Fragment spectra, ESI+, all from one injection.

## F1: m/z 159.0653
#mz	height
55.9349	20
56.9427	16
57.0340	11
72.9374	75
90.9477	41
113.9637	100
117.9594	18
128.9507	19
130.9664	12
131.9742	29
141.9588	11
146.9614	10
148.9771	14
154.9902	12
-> Tentative composition C7H11O4+. The call may need more than this one scan. Some main peaks are unassigned, so the spectrum may be mixed. RT 0.7 min.

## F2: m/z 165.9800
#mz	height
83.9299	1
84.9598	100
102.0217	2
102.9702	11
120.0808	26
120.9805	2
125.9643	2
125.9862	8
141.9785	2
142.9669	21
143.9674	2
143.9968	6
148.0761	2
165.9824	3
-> Reads as inorganic or metal-containing ion. Confidence 0.80. RT 0.7 min.

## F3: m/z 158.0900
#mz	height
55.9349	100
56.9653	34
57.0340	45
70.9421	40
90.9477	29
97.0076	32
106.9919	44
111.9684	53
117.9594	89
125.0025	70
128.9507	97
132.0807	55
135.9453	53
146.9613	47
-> Formula: undetermined. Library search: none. RT 0.8 min.

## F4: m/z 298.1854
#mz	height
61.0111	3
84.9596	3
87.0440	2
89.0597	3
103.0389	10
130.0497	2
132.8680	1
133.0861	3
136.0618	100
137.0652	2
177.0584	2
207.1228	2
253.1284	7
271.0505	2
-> Ion formula C12H28NO7+; adduct and structure open. This scan alone may not settle the call. RT 0.9 min.

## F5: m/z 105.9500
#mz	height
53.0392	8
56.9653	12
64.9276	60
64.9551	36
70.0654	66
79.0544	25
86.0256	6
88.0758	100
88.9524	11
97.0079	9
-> Formula: undetermined. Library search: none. RT 1.1 min.

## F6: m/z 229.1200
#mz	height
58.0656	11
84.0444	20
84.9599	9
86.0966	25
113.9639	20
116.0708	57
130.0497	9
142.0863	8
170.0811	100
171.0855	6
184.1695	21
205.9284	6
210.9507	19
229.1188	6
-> Likely formula C10H16N2O4 ([M+H]+, ion C10H17N2O4+). Confidence 0.76. RT 1.1 min.
Peak formulas, by exact mass: 229.1188 C10H17N2O4+ (precursor); 170.0811 C8H12NO3+ loss of C2H5NO; 142.0863 C7H12NO2+ loss of C3H5NO2; 130.0497 C5H8NO3+ loss of C5H9NO; 116.0708 C5H10NO2+; 86.0966 C5H12N+; 84.0444 C4H6NO+; 58.0656 C3H8N+

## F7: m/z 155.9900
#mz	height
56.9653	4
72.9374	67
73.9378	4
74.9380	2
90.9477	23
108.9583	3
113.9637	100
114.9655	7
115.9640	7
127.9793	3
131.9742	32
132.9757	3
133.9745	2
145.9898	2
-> Reads as inorganic or metal-containing ion. Confidence 0.80. RT 1.2 min.

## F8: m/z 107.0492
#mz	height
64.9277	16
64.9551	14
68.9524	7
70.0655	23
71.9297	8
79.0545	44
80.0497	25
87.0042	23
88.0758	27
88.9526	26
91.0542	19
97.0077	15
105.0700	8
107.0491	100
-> Losses from the precursor: CO to 79.0545. Small ions: 91.0542 C7H7+, 79.0545 C6H7+. Commonly read as 91.0542 (benzyl or tropylium), though other structures fit. Formula: undetermined. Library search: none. RT 1.2 min.

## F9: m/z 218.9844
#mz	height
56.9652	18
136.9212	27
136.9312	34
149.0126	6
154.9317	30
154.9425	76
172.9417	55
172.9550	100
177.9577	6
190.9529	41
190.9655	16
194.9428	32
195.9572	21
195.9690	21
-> Reads as inorganic or metal-containing ion. Confidence 0.80. RT 1.2 min.

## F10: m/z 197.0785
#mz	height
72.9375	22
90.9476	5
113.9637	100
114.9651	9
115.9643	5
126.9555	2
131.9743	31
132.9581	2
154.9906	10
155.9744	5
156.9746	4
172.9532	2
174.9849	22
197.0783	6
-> Reads as inorganic or metal-containing ion. Confidence 0.80. RT 1.2 min.

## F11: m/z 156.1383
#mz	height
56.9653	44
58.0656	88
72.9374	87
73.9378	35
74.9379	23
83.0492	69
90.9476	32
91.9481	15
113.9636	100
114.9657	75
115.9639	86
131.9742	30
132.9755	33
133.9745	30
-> Tentative composition C9H18NO+. Some main peaks are unassigned, so the spectrum may be mixed. RT 1.4 min.

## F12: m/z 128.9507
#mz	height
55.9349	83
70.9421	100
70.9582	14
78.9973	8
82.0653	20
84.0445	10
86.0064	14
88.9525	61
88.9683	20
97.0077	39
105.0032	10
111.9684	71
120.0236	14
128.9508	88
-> Reads as inorganic or metal-containing ion. Confidence 0.80. RT 1.6 min.

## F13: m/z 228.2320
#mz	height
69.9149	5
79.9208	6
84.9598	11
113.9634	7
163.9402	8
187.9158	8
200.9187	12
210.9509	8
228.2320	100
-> Ion formula C14H30NO+; adduct and structure open. This scan alone may not settle the call. RT 1.6 min.

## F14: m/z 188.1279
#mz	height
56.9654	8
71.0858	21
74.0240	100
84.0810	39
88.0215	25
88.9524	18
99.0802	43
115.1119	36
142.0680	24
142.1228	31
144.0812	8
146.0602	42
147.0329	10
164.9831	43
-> Tentatively 2-amino-4-oxononanoic acid, CCCCCC(=O)CC(N)C(=O)O (C9H17NO3, [M+H]+). Class: Carboxylic acids and derivatives. Confidence 0.60. RT 1.7 min.
Peak formulas, by exact mass: 142.1228 C8H16NO+ loss of CH2O2; 115.1119 C7H15O+ loss of C2H3NO2; 99.0802 C6H11O+ loss of C3H7NO2; 84.0810 C5H10N+; 74.0240 C2H4NO2+; 71.0858 C5H11+
Possible structures for C9H17NO3 [M+H]+ (probability): 0.60 2-amino-4-oxononanoic acid, CCCCCC(=O)CC(N)C(=O)O; 0.40 none of these

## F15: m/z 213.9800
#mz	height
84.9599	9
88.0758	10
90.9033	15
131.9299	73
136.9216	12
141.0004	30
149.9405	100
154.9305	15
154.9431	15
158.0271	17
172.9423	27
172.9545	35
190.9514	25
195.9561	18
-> Reads as inorganic or metal-containing ion. Confidence 0.80. RT 1.7 min.

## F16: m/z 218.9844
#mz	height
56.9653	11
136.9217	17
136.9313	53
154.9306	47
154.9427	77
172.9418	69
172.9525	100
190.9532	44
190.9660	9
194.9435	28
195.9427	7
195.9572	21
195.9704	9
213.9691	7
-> Reads as inorganic or metal-containing ion. Confidence 0.80. RT 1.8 min.

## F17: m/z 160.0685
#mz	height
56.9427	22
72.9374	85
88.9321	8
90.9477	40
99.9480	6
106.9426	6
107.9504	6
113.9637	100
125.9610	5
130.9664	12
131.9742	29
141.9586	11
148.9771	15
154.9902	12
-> Reads as inorganic or metal-containing ion. Confidence 0.80. RT 1.9 min.

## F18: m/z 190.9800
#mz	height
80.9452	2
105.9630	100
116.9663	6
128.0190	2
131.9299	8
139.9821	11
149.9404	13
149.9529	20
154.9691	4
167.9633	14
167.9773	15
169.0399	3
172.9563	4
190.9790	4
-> Reads as inorganic or metal-containing ion. Confidence 0.80. RT 2.3 min.

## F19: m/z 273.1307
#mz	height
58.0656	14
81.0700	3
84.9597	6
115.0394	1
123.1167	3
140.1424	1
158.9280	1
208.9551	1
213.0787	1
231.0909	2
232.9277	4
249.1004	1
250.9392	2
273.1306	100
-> Ion formula C11H22NaO6+; adduct and structure open. This ion alone may not settle the call. RT 2.3 min.

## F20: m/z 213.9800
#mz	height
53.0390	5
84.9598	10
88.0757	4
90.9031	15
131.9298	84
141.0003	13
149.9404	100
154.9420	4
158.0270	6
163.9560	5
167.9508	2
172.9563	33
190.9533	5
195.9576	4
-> Reads as inorganic or metal-containing ion. Confidence 0.80. RT 2.3 min.

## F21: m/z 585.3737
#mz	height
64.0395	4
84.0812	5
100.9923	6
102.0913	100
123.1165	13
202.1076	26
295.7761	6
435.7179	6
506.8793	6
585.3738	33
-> Tentative composition C30H53N2O9+. Confidence 0.69. RT 2.3 min.
Peak formulas, by exact mass: 585.3738 C30H53N2O9+ (precursor); 202.1076 C9H16NO4+; 123.1165 C9H15+; 102.0913 C5H12NO+; 84.0812 C5H10N+; 64.0395 CH6NO2+
Possible structures for C30H52N2O9 [M+H]+ (probability): 0.10 CC1(C)CC(OC(=O)CCC(=O)OC2CC(C)(C)N(CCOC(=O)CCC(=O)O)C(C)(C)C2)CC(C)(C)N1CCO (in silico); 0.90 none of these

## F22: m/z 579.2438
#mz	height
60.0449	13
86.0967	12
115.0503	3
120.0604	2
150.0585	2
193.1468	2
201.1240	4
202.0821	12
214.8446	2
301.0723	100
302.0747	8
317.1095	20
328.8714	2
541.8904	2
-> Likely formula C22H38N6O10S ([M+H]+, ion C22H39N6O10S+). Class: Carboxylic acids and derivatives. This scan alone may not settle the call. Confidence 0.88. RT 2.3 min.
Peak formulas, by exact mass: 317.1095 C11H17N4O7+; 202.0821 C7H12N3O4+; 86.0967 C5H12N+; 60.0449 C2H6NO+

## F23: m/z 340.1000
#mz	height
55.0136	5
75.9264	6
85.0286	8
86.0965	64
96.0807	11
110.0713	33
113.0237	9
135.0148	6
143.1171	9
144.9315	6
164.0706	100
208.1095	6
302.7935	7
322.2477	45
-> Small ions: 113.0237 C5H5O3+, 110.0713 C5H8N3+, 96.0807 C6H10N+, 86.0965 C5H12N+, 85.0286 C4H5O2+. Commonly read as 110.0713 (histidine immonium), 86.0965 (leucine or isoleucine immonium), though other structures fit. Formula: undetermined. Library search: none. RT 2.4 min.

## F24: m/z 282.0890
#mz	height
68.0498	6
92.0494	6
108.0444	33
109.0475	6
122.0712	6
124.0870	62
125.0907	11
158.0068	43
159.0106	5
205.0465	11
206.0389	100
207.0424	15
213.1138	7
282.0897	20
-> Small ions: 124.0870 C6H10N3+, 122.0712 C6H8N3+, 108.0444 C6H6NO+, 92.0494 C6H6N+, 68.0498 C4H6N+. Formula: undetermined. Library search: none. RT 2.4 min.

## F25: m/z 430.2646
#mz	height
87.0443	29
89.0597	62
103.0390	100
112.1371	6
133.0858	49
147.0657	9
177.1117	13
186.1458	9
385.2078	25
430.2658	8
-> Tentatively CCOC(=O)COCCOCCOCCOCCOCCOCCOCCO (C18H36O10, [M+NH4]+). Class: Carboxylic acids and derivatives. Confidence 0.68. RT 2.5 min.
Peak formulas, by exact mass: 430.2658 C18H40NO10+ (precursor); 385.2078 C16H33O10+ loss of C2H7N; 177.1117 C8H17O4+; 147.0657 C6H11O4+; 133.0858 C6H13O3+; 103.0390 C4H7O3+; 89.0597 C4H9O2+; 87.0443 C4H7O2+
Possible structures for C18H36O10 [M+NH4]+ (probability): 0.68 CCOC(=O)COCCOCCOCCOCCOCCOCCOCCO; 0.05 COC(=O)CCOCCOCCOCCOCCOCCOCCOCCO; 0.27 none of these

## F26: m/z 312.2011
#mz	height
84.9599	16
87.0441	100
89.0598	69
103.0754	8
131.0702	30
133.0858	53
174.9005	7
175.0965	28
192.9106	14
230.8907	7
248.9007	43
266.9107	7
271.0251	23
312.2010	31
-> Tentatively COCCOCCOCCOCCOCCC(=O)OC (C13H26O7, [M+NH4]+). Confidence 0.53. RT 2.6 min.
Peak formulas, by exact mass: 312.2010 C13H30NO7+ (precursor); 133.0858 C6H13O3+; 131.0702 C6H11O3+; 103.0754 C5H11O2+; 89.0598 C4H9O2+; 87.0441 C4H7O2+
Possible structures for C13H26O7 [M+NH4]+ (probability): 0.53 COCCOCCOCCOCCOCCC(=O)OC; 0.07 COCCOCCOCCOCCOCCOCC=O; 0.40 none of these

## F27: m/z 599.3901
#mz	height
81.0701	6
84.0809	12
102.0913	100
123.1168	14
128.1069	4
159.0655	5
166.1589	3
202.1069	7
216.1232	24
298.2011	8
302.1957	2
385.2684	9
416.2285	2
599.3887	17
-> Ranked ion formulas (unconfirmed): C31H55N2O9+ (score 0.56, explains 91%). If C31H55N2O9+: fragments: 385.2684 C20H37N2O5+, 298.2011 C16H28NO4+, 216.1232 C10H18NO4+, 202.1069 C9H16NO4+, 159.0655 C7H11O4+, 128.1069 C7H14NO+, 123.1168 C9H15+, 102.0913 C5H12NO+, 84.0809 C5H10N+, 81.0701 C6H9+. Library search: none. RT 2.6 min.

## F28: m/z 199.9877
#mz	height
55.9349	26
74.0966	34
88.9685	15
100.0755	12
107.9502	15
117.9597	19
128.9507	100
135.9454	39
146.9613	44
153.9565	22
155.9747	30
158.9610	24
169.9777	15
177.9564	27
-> Reads as inorganic or metal-containing ion. Confidence 0.80. RT 2.7 min.

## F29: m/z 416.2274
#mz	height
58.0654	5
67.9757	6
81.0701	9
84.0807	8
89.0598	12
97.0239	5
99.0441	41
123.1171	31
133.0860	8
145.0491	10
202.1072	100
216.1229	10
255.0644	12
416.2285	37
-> Tentative composition C20H34NO8+. Confidence 0.56. RT 2.7 min.
Peak formulas, by exact mass: 416.2285 C20H34NO8+ (precursor); 216.1229 C10H18NO4+; 202.1072 C9H16NO4+; 145.0491 C6H9O4+; 133.0860 C6H13O3+; 123.1171 C9H15+; 99.0441 C5H7O2+; 89.0598 C4H9O2+; 84.0807 C5H10N+; 81.0701 C6H9+; 58.0654 C3H8N+

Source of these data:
Organism or sample type: Mus musculus
Mass spectrometer: Q Exactive
Strain: C57BL/6N
Method: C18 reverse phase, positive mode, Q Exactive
Health: healthy
Treatment: control (no sleep deprivation)
Extract: methanol-water (4:1)
Material: serum
Title: ONR Primary - plasma
Keywords: sleep, GNPS, plasma, metabolomics
